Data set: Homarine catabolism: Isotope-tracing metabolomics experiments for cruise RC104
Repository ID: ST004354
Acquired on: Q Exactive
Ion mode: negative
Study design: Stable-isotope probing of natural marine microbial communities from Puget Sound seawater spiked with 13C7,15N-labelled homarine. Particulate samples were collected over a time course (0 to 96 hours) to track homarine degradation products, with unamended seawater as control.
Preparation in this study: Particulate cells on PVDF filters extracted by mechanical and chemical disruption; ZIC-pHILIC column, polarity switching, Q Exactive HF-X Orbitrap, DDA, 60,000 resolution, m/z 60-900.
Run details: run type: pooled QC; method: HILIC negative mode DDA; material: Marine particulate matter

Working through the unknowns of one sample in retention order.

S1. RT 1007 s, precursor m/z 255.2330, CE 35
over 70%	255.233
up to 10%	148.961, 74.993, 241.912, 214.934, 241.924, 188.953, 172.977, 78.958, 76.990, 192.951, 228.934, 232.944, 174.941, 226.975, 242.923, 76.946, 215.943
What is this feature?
Likely formula C16H32O2 ([M-H]-, ion C16H31O2-).

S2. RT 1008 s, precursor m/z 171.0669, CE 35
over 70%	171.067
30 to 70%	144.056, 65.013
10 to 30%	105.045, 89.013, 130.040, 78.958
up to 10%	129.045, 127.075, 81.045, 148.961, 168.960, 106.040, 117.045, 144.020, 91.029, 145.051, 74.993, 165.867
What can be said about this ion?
Best ion formula, uncertain: C9H7N4-. This spectrum alone may not be enough to confirm it.

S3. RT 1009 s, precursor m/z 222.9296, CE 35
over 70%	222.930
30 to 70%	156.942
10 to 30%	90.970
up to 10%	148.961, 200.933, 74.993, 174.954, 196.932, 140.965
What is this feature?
Likely inorganic or metal-containing ion. Confidence 0.80.

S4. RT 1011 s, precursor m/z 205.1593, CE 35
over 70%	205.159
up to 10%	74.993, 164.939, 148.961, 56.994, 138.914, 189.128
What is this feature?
Best ion formula, uncertain: C14H21O-. A better scan would help confirm this.

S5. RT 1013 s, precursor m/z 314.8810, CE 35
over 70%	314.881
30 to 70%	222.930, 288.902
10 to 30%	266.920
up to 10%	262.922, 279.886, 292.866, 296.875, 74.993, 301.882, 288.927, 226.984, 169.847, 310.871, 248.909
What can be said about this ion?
Likely inorganic or metal-containing ion. A better scan would help confirm this. Confidence 0.78.

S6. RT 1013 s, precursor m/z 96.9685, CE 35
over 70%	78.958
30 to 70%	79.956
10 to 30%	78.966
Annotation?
Likely inorganic or metal-containing ion. Confidence 0.80. The spectrum may be mixed.

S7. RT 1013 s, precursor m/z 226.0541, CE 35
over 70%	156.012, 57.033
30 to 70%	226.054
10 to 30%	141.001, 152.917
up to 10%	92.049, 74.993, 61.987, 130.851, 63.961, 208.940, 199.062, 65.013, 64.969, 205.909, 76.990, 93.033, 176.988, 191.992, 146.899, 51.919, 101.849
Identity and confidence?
Best ion formula, uncertain: C10H12NO3S-. This spectrum alone may not be enough to confirm it.

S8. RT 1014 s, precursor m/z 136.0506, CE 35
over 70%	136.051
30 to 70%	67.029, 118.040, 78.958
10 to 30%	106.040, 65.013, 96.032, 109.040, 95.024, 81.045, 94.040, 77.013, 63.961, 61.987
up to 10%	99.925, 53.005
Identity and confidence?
Mass differences fit H2O to 118.040, HCN to 109.040, CH2O to 106.040, C2H2O to 94.040.

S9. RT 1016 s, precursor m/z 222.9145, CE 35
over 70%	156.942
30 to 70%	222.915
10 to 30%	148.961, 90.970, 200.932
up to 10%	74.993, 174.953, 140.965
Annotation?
Likely inorganic or metal-containing ion. Confidence 0.80. The spectrum may be mixed.

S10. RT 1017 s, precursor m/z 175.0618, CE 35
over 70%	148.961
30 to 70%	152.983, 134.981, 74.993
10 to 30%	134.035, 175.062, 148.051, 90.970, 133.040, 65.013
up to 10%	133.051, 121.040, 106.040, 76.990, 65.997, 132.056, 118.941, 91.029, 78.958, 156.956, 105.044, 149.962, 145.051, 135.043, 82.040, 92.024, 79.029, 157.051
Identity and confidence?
Best ion formula, uncertain: C7H11O5-. Much of the strong signal is not assigned to this ion.

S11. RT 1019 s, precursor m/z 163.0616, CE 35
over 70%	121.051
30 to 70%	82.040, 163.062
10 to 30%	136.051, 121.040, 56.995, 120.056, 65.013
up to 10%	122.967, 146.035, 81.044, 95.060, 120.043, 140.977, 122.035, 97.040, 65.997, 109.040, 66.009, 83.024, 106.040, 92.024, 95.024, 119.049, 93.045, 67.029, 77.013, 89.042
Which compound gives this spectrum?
Best ion formula, uncertain: C7H7N4O-. This spectrum alone may not be enough to confirm it.

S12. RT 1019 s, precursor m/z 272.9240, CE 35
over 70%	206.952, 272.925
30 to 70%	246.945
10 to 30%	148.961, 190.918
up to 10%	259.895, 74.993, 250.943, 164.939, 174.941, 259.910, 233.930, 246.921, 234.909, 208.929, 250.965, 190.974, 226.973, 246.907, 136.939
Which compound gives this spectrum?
Likely inorganic or metal-containing ion. Confidence 0.80.

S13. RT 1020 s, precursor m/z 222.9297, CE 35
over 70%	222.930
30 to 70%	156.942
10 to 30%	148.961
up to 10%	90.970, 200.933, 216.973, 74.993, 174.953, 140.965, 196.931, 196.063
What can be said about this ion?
Likely inorganic or metal-containing ion. Confidence 0.80.

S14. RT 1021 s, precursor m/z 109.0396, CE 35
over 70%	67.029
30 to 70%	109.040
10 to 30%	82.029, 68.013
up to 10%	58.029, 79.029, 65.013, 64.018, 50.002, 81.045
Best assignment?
Mass differences fit HCN to 82.029, C2H2O to 67.029.

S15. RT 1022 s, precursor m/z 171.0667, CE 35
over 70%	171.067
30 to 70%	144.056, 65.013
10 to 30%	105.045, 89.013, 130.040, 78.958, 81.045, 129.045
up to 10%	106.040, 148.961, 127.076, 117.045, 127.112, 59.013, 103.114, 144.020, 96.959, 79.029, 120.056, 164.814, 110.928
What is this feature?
Best ion formula, uncertain: C9H7N4-. This spectrum alone may not be enough to confirm it.

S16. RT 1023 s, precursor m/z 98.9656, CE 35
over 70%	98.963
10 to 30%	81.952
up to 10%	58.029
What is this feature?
Likely inorganic or metal-containing ion. A better scan would help confirm this. Confidence 0.78.

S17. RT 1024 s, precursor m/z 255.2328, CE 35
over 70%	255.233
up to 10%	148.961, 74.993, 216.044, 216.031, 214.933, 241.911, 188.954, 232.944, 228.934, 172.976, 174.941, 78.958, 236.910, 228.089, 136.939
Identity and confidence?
Composition C16H31O2-; not identified further. A better scan would help confirm this.

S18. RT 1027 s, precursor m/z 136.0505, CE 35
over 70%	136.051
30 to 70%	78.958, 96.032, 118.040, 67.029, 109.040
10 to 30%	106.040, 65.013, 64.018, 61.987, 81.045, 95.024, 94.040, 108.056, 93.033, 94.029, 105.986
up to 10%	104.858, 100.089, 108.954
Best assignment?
Mass differences fit H2O to 118.040, HCN to 109.040, CH2O to 106.040, C2H2O to 94.040.

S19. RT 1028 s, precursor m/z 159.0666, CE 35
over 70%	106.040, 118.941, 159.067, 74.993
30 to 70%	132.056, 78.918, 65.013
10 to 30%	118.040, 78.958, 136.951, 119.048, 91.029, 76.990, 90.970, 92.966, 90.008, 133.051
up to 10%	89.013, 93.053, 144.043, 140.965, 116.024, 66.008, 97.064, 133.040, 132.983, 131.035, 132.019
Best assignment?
Best ion formula, uncertain: C8H7N4-. This spectrum alone may not be enough to confirm it.
